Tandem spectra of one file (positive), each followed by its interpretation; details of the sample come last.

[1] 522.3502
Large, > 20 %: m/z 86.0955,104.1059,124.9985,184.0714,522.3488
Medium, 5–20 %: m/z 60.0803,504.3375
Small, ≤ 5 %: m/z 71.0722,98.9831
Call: Ion formula probably C26H53NO7P+. Class: Glycerophospholipids. A better scan would help confirm this. Confidence 0.85. RT 471 s.
Annotated peaks: 184.0714 C5H15NO4P+; 124.9985 C2H6O4P+; 104.1059 C5H14NO+; 86.0955 C5H12N+; 60.0803 C3H10N+

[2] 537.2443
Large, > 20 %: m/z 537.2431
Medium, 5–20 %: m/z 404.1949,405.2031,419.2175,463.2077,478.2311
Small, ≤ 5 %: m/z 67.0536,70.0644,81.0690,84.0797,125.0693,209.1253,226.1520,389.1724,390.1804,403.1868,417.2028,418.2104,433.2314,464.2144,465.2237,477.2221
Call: C32H33N4O4+; most likely C32H32N4O4 as [M+H]+. No structure assigned. Class: Tetrapyrroles and derivatives. A better scan would help confirm this. Confidence 0.81. RT 464 s.
Structure candidates for C32H32N4O4 [M+H]+, most likely first: C=Cc1c(C)c2cc3cc(C)c(cc4nc(cc5nc(cc1[nH]2)C(C)=C5CCC(=O)O)C(CCC(=O)O)=C4C)[nH]3: 21%; CCC1=C(C)C2=CC3=NC(=CC4=NC(=CC5=NC(=CC1=N2)C(C)=C5)C(C)=C4CCC(=O)O)C(CCC(=O)O)=C3C: 10%; C=Cc1c(C)c2cc3nc(cc4[nH]c(cc5nc(cc1[nH]2)C(C)=C5CC)c(C)c4C(=O)O)C(CCC(=O)O)=C3C: 3%; other: 66%
Annotated peaks: 537.2431 C32H33N4O4+ (precursor); 477.2221 C31H29N2O3+ (loss of CH4N2O); 465.2237 C29H29N4O2+ (loss of C3H4O2); 463.2077 C29H27N4O2+ (loss of C3H6O2); 433.2314 C30H29N2O+; 418.2104 C25H28N3O3+; 404.1949 C24H26N3O3+; 403.1868 C26H27O4+; 390.1804 C23H24N3O3+; 209.1253 C6H17N4O4+; 125.0693 C6H9N2O+; 84.0797 C5H10N+; 81.0690 C6H9+; 70.0644 C4H8N+; 67.0536 C5H7+

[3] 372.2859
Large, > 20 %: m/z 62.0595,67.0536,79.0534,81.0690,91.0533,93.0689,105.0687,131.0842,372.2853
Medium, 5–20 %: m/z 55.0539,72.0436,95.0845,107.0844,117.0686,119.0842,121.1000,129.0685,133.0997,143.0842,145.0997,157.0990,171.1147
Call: Probably NAE 22:6, C24H37NO2, as [M+H]+. Confidence 0.73. RT 468 s.
Annotated peaks: 372.2853 C24H38NO2+ (precursor); 145.0997 C11H13+; 143.0842 C11H11+; 133.0997 C10H13+; 131.0842 C10H11+; 129.0685 C10H9+; 121.1000 C9H13+; 119.0842 C9H11+; 117.0686 C9H9+; 107.0844 C8H11+; 105.0687 C8H9+; 95.0845 C7H11+; 93.0689 C7H9+; 91.0533 C7H7+; 81.0690 C6H9+; 79.0534 C6H7+; 72.0436 C3H6NO+; 67.0536 C5H7+; 62.0595 C2H8NO+; 55.0539 C4H7+

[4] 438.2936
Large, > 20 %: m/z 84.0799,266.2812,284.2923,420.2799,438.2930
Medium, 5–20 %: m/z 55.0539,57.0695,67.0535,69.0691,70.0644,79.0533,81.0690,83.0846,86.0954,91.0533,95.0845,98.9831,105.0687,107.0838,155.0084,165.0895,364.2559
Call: C21H45NO6P+; most likely C21H44NO6P as [M+H]+. No structure assigned. Class: Glycerophospholipids. A better scan would help confirm this. Confidence 0.89. RT 459 s.
Structure candidates for C21H44NO6P [M+H]+, most likely first: CCCCCCCCCCCCCCC=CNCCOP(=O)(O)OCC(O)CO (in silico): 6%; CCCCCCCCCCCCCCC=COCC(CO)OP(=O)(O)OCCN: 5%; other: 89%
Annotated peaks: 438.2930 C21H45NO6P+ (precursor); 284.2923 C18H38NO+; 266.2812 C18H36N+; 165.0895 C10H13O2+; 107.0838 C8H11+; 105.0687 C8H9+; 98.9831 H4O4P+; 95.0845 C7H11+; 91.0533 C7H7+; 86.0954 C5H12N+; 84.0799 C5H10N+; 83.0846 C6H11+; 81.0690 C6H9+; 79.0533 C6H7+; 70.0644 C4H8N+; 69.0691 C5H9+; 67.0535 C5H7+; 57.0695 C4H9+; 55.0539 C4H7+

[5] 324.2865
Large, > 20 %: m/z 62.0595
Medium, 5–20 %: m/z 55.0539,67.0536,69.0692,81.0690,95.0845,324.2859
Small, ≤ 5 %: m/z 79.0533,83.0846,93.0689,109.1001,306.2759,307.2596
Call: A weak lead: NAE 18:2, C20H37NO2, [M+H]+. A better scan would help confirm this. Confidence 0.64. RT 471 s.
Annotated peaks: 324.2859 C20H38NO2+ (precursor); 109.1001 C8H13+; 95.0845 C7H11+; 81.0690 C6H9+; 69.0692 C5H9+; 67.0536 C5H7+; 62.0595 C2H8NO+; 55.0539 C4H7+

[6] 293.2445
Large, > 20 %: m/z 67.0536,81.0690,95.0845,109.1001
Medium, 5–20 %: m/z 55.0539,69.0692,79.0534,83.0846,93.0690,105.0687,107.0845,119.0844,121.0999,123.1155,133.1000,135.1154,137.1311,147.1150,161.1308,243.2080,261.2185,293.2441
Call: A weak lead: FA 18:3 methyl ester, C19H32O2, [M+H]+. A better scan would help confirm this. Confidence 0.65. RT 462 s.
Annotated peaks: 293.2441 C19H33O2+ (precursor); 261.2185 C18H29O+ (loss of CH4O); 243.2080 C18H27+ (loss of CH6O2); 161.1308 C12H17+; 147.1150 C11H15+; 137.1311 C10H17+; 135.1154 C10H15+; 133.1000 C10H13+; 123.1155 C9H15+; 121.0999 C9H13+; 119.0844 C9H11+; 109.1001 C8H13+; 107.0845 C8H11+; 105.0687 C8H9+; 95.0845 C7H11+; 93.0690 C7H9+; 83.0846 C6H11+; 81.0690 C6H9+; 79.0534 C6H7+; 69.0692 C5H9+; 67.0536 C5H7+; 55.0539 C4H7+

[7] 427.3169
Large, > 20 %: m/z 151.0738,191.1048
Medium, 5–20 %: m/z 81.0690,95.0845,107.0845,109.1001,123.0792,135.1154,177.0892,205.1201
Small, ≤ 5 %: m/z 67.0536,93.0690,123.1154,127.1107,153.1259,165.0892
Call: Ion formula probably C28H43O3+. A better scan would help confirm this. Confidence 0.72. RT 462 s.
Structure candidates for C28H42O3 [M+H]+, most likely first: 13'-Hydroxy-gamma-tocotrienol, CC(=CCCC(C)=CCCC(C)=CCCC1(C)CCc2cc(O)c(C)c(C)c2O1)CO: 14%; CC(C)=CCCC(C)=CCCC(C)=CCCC(C)(O)CCC1=CC(=O)C(C)=C(C)C1=O: 3%; CC(C)=CCCC(C)=CCCC(C)=CCCC1(C)CCc2c(C)c(OO)cc(C)c2O1: 3%; other: 80%
Annotated peaks: 205.1201 C13H17O2+; 191.1048 C12H15O2+; 177.0892 C11H13O2+; 151.0738 C9H11O2+; 135.1154 C10H15+; 123.0792 C8H11O+; 109.1001 C8H13+; 107.0845 C8H11+; 95.0845 C7H11+; 93.0690 C7H9+; 81.0690 C6H9+

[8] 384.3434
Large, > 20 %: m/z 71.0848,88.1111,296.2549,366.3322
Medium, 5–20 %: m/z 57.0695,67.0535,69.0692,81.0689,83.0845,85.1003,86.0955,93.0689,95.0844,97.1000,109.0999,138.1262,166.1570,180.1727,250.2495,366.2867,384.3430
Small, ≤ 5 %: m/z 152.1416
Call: C23H46NO3+; most likely C23H45NO3 as [M+H]+. No structure assigned. Class: Fatty Acyls. Confidence 0.95. RT 470 s.
Structure candidates for C23H45NO3 [M+H]+, most likely first: 18-oxo-18-(pentylamino)octadecanoic acid, CCCCCNC(=O)CCCCCCCCCCCCCCCCC(=O)O: 30%; CCC(C)CNC(=O)CCCCCCCCCCCCCCCCC(=O)O (in silico): 3%; other: 67%
Annotated peaks: 384.3430 C23H46NO3+ (precursor); 366.3322 C23H44NO2+ (loss of H2O); 296.2549 C18H34NO2+ (loss of C5H12O); 180.1727 C12H22N+; 152.1416 C10H18N+; 138.1262 C9H16N+; 109.0999 C8H13+; 97.1000 C7H13+; 95.0844 C7H11+; 93.0689 C7H9+; 88.1111 C5H14N+; 86.0955 C5H12N+; 85.1003 C6H13+; 83.0845 C6H11+; 81.0689 C6H9+; 71.0848 C5H11+; 69.0692 C5H9+; 67.0535 C5H7+; 57.0695 C4H9+

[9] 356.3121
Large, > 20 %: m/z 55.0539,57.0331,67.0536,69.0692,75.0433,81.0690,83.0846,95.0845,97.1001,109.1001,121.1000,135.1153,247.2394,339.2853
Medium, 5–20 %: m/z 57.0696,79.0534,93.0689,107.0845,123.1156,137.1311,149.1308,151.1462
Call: Ion formula probably C21H42NO3+. A better scan would help confirm this. Confidence 0.59. RT 460 s.
Annotated peaks: 339.2853 C21H39O3+ (loss of NH3); 247.2394 C18H31+; 151.1462 C11H19+; 149.1308 C11H17+; 137.1311 C10H17+; 135.1153 C10H15+; 123.1156 C9H15+; 121.1000 C9H13+; 109.1001 C8H13+; 107.0845 C8H11+; 97.1001 C7H13+; 95.0845 C7H11+; 93.0689 C7H9+; 83.0846 C6H11+; 81.0690 C6H9+; 79.0534 C6H7+; 75.0433 C3H7O2+; 69.0692 C5H9+; 67.0536 C5H7+; 57.0696 C4H9+; 57.0331 C3H5O+; 55.0539 C4H7+

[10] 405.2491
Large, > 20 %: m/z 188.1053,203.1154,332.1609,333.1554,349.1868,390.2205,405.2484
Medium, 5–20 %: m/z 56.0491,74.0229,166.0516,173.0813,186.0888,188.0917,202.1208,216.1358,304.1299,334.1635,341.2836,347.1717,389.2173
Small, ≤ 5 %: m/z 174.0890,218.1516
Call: Ion formula probably C26H33N2O2+. RT 472 s.

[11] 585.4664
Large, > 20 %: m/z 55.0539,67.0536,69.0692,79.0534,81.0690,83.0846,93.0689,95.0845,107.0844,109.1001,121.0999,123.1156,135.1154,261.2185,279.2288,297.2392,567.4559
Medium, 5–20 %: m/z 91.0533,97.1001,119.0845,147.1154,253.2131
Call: Ion formula probably C34H65O7+. RT 461 s.
Annotated peaks: 567.4559 C34H63O6+ (loss of H2O); 297.2392 C18H33O3+; 279.2288 C18H31O2+; 261.2185 C18H29O+; 147.1154 C11H15+; 135.1154 C10H15+; 123.1156 C9H15+; 121.0999 C9H13+; 119.0845 C9H11+; 109.1001 C8H13+; 107.0844 C8H11+; 97.1001 C7H13+; 95.0845 C7H11+; 93.0689 C7H9+; 91.0533 C7H7+; 83.0846 C6H11+; 81.0690 C6H9+; 79.0534 C6H7+; 69.0692 C5H9+; 67.0536 C5H7+; 55.0539 C4H7+

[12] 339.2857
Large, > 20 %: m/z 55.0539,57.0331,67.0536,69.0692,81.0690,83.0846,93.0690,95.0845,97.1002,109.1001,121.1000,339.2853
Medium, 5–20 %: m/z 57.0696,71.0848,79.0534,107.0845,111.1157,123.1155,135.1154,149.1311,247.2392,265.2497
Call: Ion formula probably C21H39O3+. May be an in-source fragment. Confidence 0.84. RT 459 s.
Annotated peaks: 339.2853 C21H39O3+ (precursor); 265.2497 C18H33O+ (loss of C3H6O2); 247.2392 C18H31+ (loss of C3H8O3); 149.1311 C11H17+; 135.1154 C10H15+; 123.1155 C9H15+; 121.1000 C9H13+; 111.1157 C8H15+; 109.1001 C8H13+; 107.0845 C8H11+; 97.1002 C7H13+; 95.0845 C7H11+; 93.0690 C7H9+; 83.0846 C6H11+; 81.0690 C6H9+; 79.0534 C6H7+; 71.0848 C5H11+; 69.0692 C5H9+; 67.0536 C5H7+; 57.0696 C4H9+; 57.0331 C3H5O+; 55.0539 C4H7+

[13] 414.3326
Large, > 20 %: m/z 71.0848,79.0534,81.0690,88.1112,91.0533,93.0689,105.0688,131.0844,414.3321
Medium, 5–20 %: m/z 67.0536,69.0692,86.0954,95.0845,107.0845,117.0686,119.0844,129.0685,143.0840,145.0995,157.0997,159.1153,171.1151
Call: Composition C27H44NO2+; not identified further. A better scan would help confirm this. Confidence 0.91. RT 460 s.
Annotated peaks: 414.3321 C27H44NO2+ (precursor); 171.1151 C13H15+; 159.1153 C12H15+; 157.0997 C12H13+; 145.0995 C11H13+; 143.0840 C11H11+; 131.0844 C10H11+; 129.0685 C10H9+; 119.0844 C9H11+; 117.0686 C9H9+; 107.0845 C8H11+; 105.0688 C8H9+; 95.0845 C7H11+; 93.0689 C7H9+; 91.0533 C7H7+; 88.1112 C5H14N+; 86.0954 C5H12N+; 81.0690 C6H9+; 79.0534 C6H7+; 71.0848 C5H11+; 69.0692 C5H9+; 67.0536 C5H7+

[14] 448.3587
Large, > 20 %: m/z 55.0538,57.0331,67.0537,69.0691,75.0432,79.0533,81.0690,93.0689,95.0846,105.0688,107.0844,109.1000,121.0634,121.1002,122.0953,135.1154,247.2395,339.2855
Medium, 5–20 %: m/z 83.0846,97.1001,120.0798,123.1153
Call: Ion formula probably C24H50NO6+. Confidence 0.85. RT 467 s.
Annotated peaks: 339.2855 C21H39O3+; 135.1154 C10H15+; 123.1153 C9H15+; 121.1002 C9H13+; 121.0634 C8H9O+; 109.1000 C8H13+; 107.0844 C8H11+; 105.0688 C8H9+; 97.1001 C7H13+; 95.0846 C7H11+; 93.0689 C7H9+; 83.0846 C6H11+; 81.0690 C6H9+; 79.0533 C6H7+; 75.0432 C3H7O2+; 69.0691 C5H9+; 67.0537 C5H7+; 57.0331 C3H5O+; 55.0538 C4H7+

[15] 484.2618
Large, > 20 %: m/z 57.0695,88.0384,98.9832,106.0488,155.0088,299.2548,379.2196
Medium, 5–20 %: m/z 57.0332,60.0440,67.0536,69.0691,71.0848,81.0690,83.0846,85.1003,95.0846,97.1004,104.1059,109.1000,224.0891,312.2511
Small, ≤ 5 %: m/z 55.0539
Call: A weak lead: LPS 15:0, C21H42NO9P, [M+H]+. A better scan would help confirm this. Confidence 0.64. RT 462 s.
Annotated peaks: 312.2511 C18H34NO3+; 299.2548 C18H35O3+; 155.0088 C3H8O5P+; 109.1000 C8H13+; 106.0488 C3H8NO3+; 104.1059 C5H14NO+; 98.9832 H4O4P+; 97.1004 C7H13+; 95.0846 C7H11+; 88.0384 C3H6NO2+; 85.1003 C6H13+; 83.0846 C6H11+; 81.0690 C6H9+; 71.0848 C5H11+; 69.0691 C5H9+; 67.0536 C5H7+; 60.0440 C2H6NO+; 57.0695 C4H9+; 57.0332 C3H5O+; 55.0539 C4H7+

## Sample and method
Sample origin: Mus musculus
Instrument: Q Exactive
Strain: C57BL/6J
Material: feces
Method: Q Exactive
Title: Hyperglycemic Gut Antibiotic Resilience
Keywords: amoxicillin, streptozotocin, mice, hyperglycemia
